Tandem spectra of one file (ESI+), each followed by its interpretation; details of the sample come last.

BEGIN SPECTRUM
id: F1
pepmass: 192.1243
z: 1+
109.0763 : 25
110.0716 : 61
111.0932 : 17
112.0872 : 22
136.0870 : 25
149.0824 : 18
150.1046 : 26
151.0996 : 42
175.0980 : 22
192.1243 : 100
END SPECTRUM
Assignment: Ion formula C9H14N5+; adduct and structure open. Retention 6.6 min.

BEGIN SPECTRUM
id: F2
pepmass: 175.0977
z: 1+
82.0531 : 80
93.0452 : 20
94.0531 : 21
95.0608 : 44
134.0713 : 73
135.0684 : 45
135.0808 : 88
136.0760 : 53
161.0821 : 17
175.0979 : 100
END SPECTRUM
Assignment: Ion formula C9H11N4+; adduct and structure open. Retention 7.5 min.
Peak assignments: 93.0452 = C5H5N2+ | 94.0531 = C5H6N2+• | 95.0608 = C5H7N2+ | 134.0713 = C7H8N3+ | 161.0821 = C8H9N4+ | 175.0979 = C9H11N4+ precursor

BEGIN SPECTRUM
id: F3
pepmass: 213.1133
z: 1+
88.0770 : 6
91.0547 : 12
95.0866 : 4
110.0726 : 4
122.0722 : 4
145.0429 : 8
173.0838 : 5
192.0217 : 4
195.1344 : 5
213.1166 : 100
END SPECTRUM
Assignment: Fragments with one fitting formula: 95.0866 C7H11+, 91.0547 C7H7+. Retention 7.2 min.

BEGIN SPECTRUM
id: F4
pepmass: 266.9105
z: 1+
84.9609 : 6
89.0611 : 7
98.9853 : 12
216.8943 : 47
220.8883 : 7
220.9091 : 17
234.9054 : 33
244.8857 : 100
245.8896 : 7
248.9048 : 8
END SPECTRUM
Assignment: Reads as inorganic or metal-containing ion. Retention 8.3 min.

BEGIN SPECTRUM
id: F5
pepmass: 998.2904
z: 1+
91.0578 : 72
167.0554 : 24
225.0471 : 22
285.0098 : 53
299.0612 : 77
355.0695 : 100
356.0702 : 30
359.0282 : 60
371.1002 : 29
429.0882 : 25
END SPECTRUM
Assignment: Reads as siloxane background ion. Retention 6.7 min.

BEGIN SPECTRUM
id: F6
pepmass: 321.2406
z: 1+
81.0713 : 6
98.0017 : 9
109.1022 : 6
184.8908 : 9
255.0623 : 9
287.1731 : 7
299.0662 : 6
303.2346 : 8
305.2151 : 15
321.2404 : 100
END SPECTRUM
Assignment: Ion formula probably C18H34NaO3+. The call may need more than this one scan. Retention 7.1 min.

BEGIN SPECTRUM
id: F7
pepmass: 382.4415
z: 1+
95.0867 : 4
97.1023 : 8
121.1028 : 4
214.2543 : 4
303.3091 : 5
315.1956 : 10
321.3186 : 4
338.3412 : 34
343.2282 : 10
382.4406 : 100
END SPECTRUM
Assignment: Unassigned. Retention 7.5 min.

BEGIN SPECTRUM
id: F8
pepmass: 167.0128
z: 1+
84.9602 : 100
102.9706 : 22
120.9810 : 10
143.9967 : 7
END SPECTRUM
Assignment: Probably not a sample metabolite as such: calcium adduct ion, CaC5H7N2O2+. Retention 7.9 min.

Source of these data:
Species: Homo sapiens
Mass spectrometer: Q Exactive
Preparation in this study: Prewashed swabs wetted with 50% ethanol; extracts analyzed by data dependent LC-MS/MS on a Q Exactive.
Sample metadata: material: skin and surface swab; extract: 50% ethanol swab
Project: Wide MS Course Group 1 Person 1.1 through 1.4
